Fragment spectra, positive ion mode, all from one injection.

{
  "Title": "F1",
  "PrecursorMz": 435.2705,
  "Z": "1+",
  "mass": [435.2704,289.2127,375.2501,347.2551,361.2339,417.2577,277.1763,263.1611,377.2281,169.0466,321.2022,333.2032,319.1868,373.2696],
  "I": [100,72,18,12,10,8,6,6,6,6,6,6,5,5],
  "label": ["C23H40NaO6+ precursor","C17H30NaO2+ (loss of C6H10O4)","C21H36NaO4+ (loss of C2H4O2)","C20H36NaO3+ (loss of C3H4O3)","C20H34NaO4+ (loss of C3H6O2)","","C15H26NaO3+ (loss of C8H14O3)","C14H24NaO3+ (loss of C9H16O3)","C20H34NaO5+ (loss of C3H6O)","C6H10NaO4+","C17H30NaO4+ (loss of C6H10O2)","C18H30NaO4+ (loss of C5H10O2)","C17H28NaO4+ (loss of C6H12O2)","C22H38NaO3+ (loss of CH2O3)"]
}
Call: C23H40NaO6+; most likely C23H40O6 as [M+Na]+. No structure assigned. (p = 0.84). RT = 8.8 min

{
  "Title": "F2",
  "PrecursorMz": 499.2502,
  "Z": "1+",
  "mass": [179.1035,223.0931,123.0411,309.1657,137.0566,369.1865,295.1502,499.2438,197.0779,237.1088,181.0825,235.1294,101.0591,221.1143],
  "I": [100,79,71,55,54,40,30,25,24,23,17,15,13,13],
  "label": ["C9H16NaO2+","C10H16NaO4+","","C15H26NaO5+ (loss of C8H14O5)","C6H10NaO2+","C17H30NaO7+ (loss of C6H10O3)","C14H24NaO5+","C23H40NaO10+ precursor","C8H14NaO4+","C11H18NaO4+","C8H14NaO3+","C12H20NaO3+","C5H9O2+","C11H18NaO3+"]
}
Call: Ion formula probably C23H40NaO10+. This ion alone may not settle the call. (p = 0.69). RT = 8.8 min

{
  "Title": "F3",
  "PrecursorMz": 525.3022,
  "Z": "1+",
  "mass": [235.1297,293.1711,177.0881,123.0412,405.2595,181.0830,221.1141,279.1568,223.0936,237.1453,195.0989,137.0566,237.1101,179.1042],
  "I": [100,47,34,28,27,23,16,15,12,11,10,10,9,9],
  "label": ["C12H20NaO3+","C15H26NaO4+","C9H14NaO2+","","C22H38NaO5+ (loss of C4H8O4)","C8H14NaO3+","C11H18NaO3+","","C10H16NaO4+","C12H22NaO3+","C9H16NaO3+","C6H10NaO2+","","C9H16NaO2+"]
}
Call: Ion formula probably C26H46NaO9+. (p = 0.59). RT = 8.8 min

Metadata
Mass spectrometer: LTQ Orbitrap Elite
Sample metadata: run type: standard; material: sea spray aerosol on filter
Dataset: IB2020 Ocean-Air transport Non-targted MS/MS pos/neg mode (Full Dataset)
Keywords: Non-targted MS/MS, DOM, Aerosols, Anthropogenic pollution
